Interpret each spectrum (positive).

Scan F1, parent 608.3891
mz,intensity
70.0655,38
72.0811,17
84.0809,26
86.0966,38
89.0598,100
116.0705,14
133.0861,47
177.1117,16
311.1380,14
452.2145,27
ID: Best ion formula, uncertain: C26H58NO14+. RT = 2.6 min.
Assigned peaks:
311.1380 C15H21NO6+•
177.1117 C8H17O4+
133.0861 C6H13O3+
89.0598 C4H9O2+

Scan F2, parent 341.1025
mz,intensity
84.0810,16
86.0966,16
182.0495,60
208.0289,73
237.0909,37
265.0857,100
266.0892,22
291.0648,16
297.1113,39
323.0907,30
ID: Neutral losses: H2O to 323.0907. By mass alone: 86.0966 C5H12N+, 84.0810 C5H10N+. No confident formula. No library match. RT = 2.6 min

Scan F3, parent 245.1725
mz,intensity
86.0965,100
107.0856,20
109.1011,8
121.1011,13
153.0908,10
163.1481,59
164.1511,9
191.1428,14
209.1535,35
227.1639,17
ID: By mass alone: 86.0965 C5H12N+. No confident formula. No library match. RT = 2.6 min

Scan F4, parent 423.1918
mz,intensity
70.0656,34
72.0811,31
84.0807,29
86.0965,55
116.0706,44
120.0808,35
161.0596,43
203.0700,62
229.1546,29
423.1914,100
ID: By mass alone: 120.0808 C8H10N+, 116.0706 C5H10NO2+, 86.0965 C5H12N+, 84.0807 C5H10N+, 72.0811 C4H10N+, 70.0656 C4H8N+. Tentative formulas, best first: C24H27N2O5+ (score 0.24, explains 83%). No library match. RT = 2.6 min

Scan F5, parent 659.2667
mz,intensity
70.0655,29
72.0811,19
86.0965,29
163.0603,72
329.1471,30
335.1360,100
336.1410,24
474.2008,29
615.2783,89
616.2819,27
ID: Best ion formula, uncertain: C33H40N4NaO9+. Class: Tetrapyrroles and derivatives. RT = 2.6 min.
Assigned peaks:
615.2783 C32H40N4NaO7+ loss of CO2
86.0965 C5H12N+
72.0811 C4H10N+
70.0655 C4H8N+

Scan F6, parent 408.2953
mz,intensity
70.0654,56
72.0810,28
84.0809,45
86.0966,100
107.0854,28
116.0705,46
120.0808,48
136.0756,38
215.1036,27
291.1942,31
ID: By mass alone: 120.0808 C8H10N+, 116.0705 C5H10NO2+, 107.0854 C8H11+, 86.0966 C5H12N+, 84.0809 C5H10N+, 72.0810 C4H10N+, 70.0654 C4H8N+. Tentative formulas, best first: C20H42NO7+ (score 0.42, explains 87%). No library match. RT = 2.6 min

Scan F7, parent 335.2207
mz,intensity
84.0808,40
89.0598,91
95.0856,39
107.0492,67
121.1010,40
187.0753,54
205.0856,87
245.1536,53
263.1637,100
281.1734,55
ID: By mass alone: 95.0856 C7H11+, 89.0598 C4H9O2+, 84.0808 C5H10N+. No confident formula. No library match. RT = 2.6 min

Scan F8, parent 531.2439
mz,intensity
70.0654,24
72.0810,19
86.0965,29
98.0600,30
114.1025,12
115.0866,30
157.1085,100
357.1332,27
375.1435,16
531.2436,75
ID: Best ion formula, uncertain: C26H35N4O8+. RT = 2.6 min.
Assigned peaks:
531.2436 precursor
375.1435 C20H23O7+
357.1332 C20H21O6+
157.1085 C6H13N4O+
115.0866 C5H11N2O+
114.1025 C5H12N3+
98.0600 C5H8NO+
86.0965 C5H12N+
72.0810 C4H10N+
70.0654 C4H8N+

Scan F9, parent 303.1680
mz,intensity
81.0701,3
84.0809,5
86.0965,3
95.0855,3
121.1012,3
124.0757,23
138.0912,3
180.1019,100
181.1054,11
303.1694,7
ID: Best ion formula, uncertain: C17H23N2O3+. RT = 2.6 min.
Assigned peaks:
303.1694 precursor
180.1019 C10H14NO2+
124.0757 C7H10NO+
84.0809 C5H10N+

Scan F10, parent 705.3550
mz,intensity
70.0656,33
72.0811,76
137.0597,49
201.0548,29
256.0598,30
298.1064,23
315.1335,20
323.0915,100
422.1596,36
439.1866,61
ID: Best ion formula, uncertain: C38H49N4O9+. RT = 2.6 min.
Assigned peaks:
439.1866 C24H27N2O6+
422.1596 C24H24NO6+
315.1335 C17H19N2O4+
298.1064 C17H16NO4+
256.0598 C14H10NO4+
201.0548 C12H9O3+
137.0597 C8H9O2+
72.0811 C4H10N+
70.0656 C4H8N+

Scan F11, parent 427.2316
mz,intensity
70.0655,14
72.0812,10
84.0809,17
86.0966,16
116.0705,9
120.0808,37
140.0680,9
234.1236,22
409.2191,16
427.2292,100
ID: By mass alone: 120.0808 C8H10N+, 116.0705 C5H10NO2+, 86.0966 C5H12N+, 84.0809 C5H10N+, 72.0812 C4H10N+, 70.0655 C4H8N+. Tentative formulas, best first: C21H32N4NaO4+ (score 0.10, explains 100%). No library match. RT = 2.6 min

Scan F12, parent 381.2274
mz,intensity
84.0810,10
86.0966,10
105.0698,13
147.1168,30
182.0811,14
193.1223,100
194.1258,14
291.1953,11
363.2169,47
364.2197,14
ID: Neutral losses: H2O to 363.2169. By mass alone: 147.1168 C11H15+, 105.0698 C8H9+, 86.0966 C5H12N+, 84.0810 C5H10N+. Tentative formulas, best first: C22H29N4O2+ (score 0.44, explains 85%). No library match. RT = 2.6 min

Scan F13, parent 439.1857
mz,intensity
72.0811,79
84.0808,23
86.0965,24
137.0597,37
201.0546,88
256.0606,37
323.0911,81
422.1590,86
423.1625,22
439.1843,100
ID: C24H27N2O6+; most likely C24H26N2O6 as [M+H]+. No structure assigned. RT = 2.6 min.
Assigned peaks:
439.1843 precursor
422.1590 C24H24NO6+ loss of NH3
323.0911 C19H15O5+
256.0606 C14H10NO4+
201.0546 C12H9O3+
137.0597 C8H9O2+
86.0965 C5H12N+
84.0808 C5H10N+
72.0811 C4H10N+

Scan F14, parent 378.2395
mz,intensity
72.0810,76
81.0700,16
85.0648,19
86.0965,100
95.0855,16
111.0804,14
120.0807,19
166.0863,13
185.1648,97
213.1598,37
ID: C20H32N3O4+; most likely C20H31N3O4 as [M+H]+. No structure assigned. This scan alone may not settle the call. RT = 2.6 min.
Chance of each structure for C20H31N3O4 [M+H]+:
Val-Leu-Phe, CC(C)CC(NC(=O)C(N)C(C)C)C(=O)NC(Cc1ccccc1)C(=O)O, p=13%
Val-Ile-Phe, CCC(C)C(NC(=O)C(N)C(C)C)C(=O)NC(Cc1ccccc1)C(=O)O, p=6%
none of these, p=81%
Assigned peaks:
213.1598 C11H21N2O2+
185.1648 C10H21N2O+
166.0863 C9H12NO2+
120.0807 C8H10N+
111.0804 C7H11O+
95.0855 C7H11+
86.0965 C5H12N+
85.0648 C5H9O+
81.0700 C6H9+
72.0810 C4H10N+

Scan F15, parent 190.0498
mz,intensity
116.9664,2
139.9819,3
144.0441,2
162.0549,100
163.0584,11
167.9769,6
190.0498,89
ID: Likely Kynurenic acid, O=C(O)c1cc(=O)c2ccccc2[nH]1 or a close isomer (C10H7NO3, [M+H]+). Class: Quinolines and derivatives. RT = 2.6 min.
Chance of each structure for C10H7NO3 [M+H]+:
Kynurenic acid, O=C(O)c1cc(=O)c2ccccc2[nH]1, p=38%
none of these, p=62%
Assigned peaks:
190.0498 precursor
162.0549 C9H8NO2+ loss of CO

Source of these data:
Species: Mus musculus
MS platform: Q Exactive
Preparation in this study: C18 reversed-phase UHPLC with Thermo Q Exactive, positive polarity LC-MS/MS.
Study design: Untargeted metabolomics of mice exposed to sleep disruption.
Treatment: sleep disruption (group not specified)
Strain: C57BL/6N
Method: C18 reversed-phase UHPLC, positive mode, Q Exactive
Dataset: ONR MouseStudy
Keywords: Sleep disruption
Repository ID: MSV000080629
